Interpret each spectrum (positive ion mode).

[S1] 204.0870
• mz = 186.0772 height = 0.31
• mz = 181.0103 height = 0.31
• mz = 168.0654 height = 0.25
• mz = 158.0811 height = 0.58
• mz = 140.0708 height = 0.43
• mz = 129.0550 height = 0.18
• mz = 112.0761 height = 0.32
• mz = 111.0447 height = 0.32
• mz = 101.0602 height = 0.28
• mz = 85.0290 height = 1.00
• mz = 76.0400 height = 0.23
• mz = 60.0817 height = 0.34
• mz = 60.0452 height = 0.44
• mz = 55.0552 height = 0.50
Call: Likely Adipoylglycine, O=C(O)CCCCC(=O)NCC(=O)O (C8H13NO5, [M+H]+). Likely class: Carboxylic acids and derivatives. It comes off at 254 s.
Chance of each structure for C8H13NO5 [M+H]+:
- Adipoylglycine, O=C(O)CCCCC(=O)NCC(=O)O: 0.90
- something else: 0.10
Peak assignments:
- 55.0552: C4H7+
- 60.0452: C2H6NO+
- 60.0817: C3H10N+
- 76.0400: C2H6NO2+
- 85.0290: C4H5O2+
- 101.0602: C5H9O2+ (piece *CCCCC(=O)O)
- 111.0447: C6H7O2+ (C2H7NO3 lost)
- 112.0761: C6H10NO+ (C2H4O4 lost)
- 129.0550: C6H9O3+ (piece *C(=O)CCCCC(=O)O)
- 140.0708: C7H10NO2+ (CH2O2 + H2O lost)
- 158.0811: C7H12NO3+ (CH2O2 lost)
- 168.0654: C8H10NO3+ (2 H2O lost)
- 186.0772: C8H12NO4+ (H2O lost)

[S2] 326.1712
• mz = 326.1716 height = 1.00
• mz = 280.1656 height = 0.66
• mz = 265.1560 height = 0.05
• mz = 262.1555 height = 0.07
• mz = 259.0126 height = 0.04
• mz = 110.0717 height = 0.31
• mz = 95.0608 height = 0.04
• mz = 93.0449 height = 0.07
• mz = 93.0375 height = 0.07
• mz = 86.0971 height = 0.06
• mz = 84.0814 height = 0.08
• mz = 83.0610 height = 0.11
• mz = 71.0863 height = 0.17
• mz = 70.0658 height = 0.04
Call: Likely formula C15H23N3O5 ([M+H]+, ion C15H24N3O5+). This scan alone may not settle the call. It comes off at 291 s.
Chance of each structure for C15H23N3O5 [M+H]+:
- O=C(O)CCCCCCCC(=O)NC(Cc1cnc[nH]1)C(=O)O (in silico): 0.12
- something else: 0.88
Peak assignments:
- 70.0658: C4H8N+
- 71.0863: C5H11+
- 83.0610: C4H7N2+
- 84.0814: C5H10N+
- 86.0971: C5H12N+
- 93.0449: C5H5N2+
- 95.0608: C5H7N2+
- 110.0717: C5H8N3+
- 262.1555: C14H20N3O2+ (CH2O2 + H2O lost)
- 265.1560: C14H21N2O3+ (CH3NO2 lost)
- 280.1656: C14H22N3O3+ (CH2O2 lost)
- 326.1716: precursor

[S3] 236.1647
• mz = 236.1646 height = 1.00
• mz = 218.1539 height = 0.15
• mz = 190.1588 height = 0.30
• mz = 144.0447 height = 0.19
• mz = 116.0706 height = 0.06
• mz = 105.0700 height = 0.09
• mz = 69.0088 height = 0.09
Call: Composition C14H22NO2+; not identified further. This scan alone may not settle the call. It comes off at 316 s.

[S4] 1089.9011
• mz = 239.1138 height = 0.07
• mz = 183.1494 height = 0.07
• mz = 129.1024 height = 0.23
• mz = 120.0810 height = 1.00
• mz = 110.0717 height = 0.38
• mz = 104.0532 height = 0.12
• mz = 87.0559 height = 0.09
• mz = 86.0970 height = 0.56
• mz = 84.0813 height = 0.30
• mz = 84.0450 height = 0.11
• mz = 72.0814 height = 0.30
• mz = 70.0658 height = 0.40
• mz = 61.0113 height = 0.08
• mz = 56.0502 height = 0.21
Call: Small ions: 120.0810 C8H10N+, 110.0717 C5H8N3+, 87.0559 C3H7N2O+, 86.0970 C5H12N+, 84.0813 C5H10N+, 84.0450 C4H6NO+, 72.0814 C4H10N+, 70.0658 C4H8N+, 56.0502 C3H6N+. It comes off at 345 s.

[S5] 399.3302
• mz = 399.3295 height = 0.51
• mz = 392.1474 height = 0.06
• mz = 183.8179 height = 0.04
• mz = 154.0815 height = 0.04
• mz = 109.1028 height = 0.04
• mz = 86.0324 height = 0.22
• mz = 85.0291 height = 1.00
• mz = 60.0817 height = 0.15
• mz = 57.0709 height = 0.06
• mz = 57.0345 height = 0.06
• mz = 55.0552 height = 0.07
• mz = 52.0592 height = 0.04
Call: Composition C23H44NO4+; not identified further. Likely class: Fatty Acyls. What was isolated is the M+1 isotope of that ion. It comes off at 537 s.

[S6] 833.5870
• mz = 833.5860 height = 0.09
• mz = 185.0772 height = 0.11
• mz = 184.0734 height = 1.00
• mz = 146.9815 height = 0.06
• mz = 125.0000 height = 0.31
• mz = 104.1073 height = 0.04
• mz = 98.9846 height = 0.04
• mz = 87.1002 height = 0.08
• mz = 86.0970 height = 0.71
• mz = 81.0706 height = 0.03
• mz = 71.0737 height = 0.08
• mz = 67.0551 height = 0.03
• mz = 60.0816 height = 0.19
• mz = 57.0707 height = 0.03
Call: Likely the lipid PC 40:7 (C48H82NO8P, [M+H]+). What was isolated is the M+1 isotope of that ion. It comes off at 804 s.

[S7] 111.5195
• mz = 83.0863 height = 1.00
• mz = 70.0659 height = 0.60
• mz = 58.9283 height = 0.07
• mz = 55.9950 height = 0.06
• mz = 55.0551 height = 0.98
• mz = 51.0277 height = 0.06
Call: Not annotated. It comes off at 889 s.

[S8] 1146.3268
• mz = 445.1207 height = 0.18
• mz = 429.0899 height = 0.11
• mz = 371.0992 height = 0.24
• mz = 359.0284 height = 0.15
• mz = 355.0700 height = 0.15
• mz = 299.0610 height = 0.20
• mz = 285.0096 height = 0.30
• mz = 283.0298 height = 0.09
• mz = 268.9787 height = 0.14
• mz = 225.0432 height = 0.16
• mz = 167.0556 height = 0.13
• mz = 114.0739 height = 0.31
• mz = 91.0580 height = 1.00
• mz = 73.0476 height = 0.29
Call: Reads as siloxane background ion. It comes off at 908 s.

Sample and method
Sample origin: Mus musculus domesticus
Instrument: Q Exactive
Study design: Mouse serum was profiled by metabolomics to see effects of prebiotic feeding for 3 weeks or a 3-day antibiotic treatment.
Material: serum
Project: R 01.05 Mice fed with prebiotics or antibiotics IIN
